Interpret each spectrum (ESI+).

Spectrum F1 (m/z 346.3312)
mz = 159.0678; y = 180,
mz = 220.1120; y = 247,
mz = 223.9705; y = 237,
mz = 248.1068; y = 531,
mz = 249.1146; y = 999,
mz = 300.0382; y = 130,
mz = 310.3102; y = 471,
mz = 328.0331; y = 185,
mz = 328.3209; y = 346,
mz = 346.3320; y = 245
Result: Losses from the precursor: H2O to 328.3209, 2 H2O to 310.3102. Assigned ions: 328.3209 C20H42NO2+, 310.3102 C20H40NO+. Ion formula probably C20H44NO3+. Much of the strong signal is not assigned to this ion. Retention time: 9.1 min.

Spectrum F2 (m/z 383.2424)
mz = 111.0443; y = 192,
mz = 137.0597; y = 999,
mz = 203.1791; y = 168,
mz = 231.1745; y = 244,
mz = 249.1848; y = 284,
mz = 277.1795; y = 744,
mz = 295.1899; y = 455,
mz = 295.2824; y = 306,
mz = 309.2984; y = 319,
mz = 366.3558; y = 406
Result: Losses from the precursor: C6H12O6 to 203.1791. Ion C21H35O6+, likely [M+H]+ of C21H34O6; structure open. Confidence 0.77. Retention time: 9.2 min.

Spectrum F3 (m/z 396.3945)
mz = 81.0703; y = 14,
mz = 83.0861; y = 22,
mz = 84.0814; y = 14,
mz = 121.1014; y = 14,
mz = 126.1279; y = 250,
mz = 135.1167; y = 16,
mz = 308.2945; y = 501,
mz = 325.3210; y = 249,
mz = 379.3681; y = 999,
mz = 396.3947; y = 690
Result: Losses from the precursor: NH3 to 379.3681. Assigned ions: 379.3681 C24H47N2O+, 308.2945 C20H38NO+. Ion C24H50N3O+, likely [M+H]+ of C24H49N3O; structure open. Class: Carboximidic acids and derivatives. Confidence 0.96. Retention time: 9.2 min.

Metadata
Source given for the study: environmental samples
Mass spectrometer: Q Exactive
Preparation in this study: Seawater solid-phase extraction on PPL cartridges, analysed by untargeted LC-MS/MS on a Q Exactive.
Extract: PPL solid-phase extraction
Material: coastal sea water DOM
Title: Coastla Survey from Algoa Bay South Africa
